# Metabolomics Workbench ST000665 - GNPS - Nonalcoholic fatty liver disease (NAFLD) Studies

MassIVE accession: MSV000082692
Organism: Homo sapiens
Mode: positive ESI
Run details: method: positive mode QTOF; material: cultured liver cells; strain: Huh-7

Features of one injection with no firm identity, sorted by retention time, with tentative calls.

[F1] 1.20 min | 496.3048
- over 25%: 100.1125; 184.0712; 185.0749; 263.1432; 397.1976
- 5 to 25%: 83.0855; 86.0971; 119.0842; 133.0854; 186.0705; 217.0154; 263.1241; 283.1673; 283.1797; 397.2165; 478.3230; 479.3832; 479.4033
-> By mass alone: 100.1125 C6H14N+, 86.0971 C5H12N+, 83.0855 C6H11+.

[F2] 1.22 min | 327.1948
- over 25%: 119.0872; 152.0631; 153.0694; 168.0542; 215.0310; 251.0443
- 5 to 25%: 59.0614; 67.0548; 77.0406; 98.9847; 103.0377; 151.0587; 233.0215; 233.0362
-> Tentative composition C21H27O3+. This spectrum alone may not be enough to confirm it.

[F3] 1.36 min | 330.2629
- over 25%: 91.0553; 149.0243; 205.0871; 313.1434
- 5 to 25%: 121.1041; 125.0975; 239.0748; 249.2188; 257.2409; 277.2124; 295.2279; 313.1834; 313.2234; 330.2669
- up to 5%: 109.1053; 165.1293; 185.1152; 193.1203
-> Composition C18H36NO4+; not identified further.

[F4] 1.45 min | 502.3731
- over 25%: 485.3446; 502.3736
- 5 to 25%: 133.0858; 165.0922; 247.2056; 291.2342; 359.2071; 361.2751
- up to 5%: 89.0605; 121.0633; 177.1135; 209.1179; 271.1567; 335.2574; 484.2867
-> Tentative composition C27H52NO7+. A better scan would help confirm this.

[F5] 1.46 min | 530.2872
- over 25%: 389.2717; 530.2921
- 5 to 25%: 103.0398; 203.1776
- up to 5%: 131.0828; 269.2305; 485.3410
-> Mass differences fit C2H8NO4P to 389.2717. By mass alone: 103.0398 C4H7O3+.

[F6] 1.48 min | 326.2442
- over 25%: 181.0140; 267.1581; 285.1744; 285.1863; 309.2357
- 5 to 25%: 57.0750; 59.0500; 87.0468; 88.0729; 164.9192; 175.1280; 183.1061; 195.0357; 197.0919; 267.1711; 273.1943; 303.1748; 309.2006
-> Mass differences fit C3H9N to 267.1711. By mass alone: 59.0500 C3H7O+.

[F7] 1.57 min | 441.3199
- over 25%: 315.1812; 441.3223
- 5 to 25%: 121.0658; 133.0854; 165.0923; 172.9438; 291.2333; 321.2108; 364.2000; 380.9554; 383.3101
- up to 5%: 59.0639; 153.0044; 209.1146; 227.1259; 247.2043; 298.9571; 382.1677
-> By mass alone: 165.0923 C10H13O2+, 121.0658 C8H9O+.

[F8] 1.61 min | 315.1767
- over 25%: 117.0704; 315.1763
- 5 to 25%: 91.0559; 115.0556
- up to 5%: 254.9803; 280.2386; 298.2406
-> By mass alone: 117.0704 C9H9+, 115.0556 C9H7+.
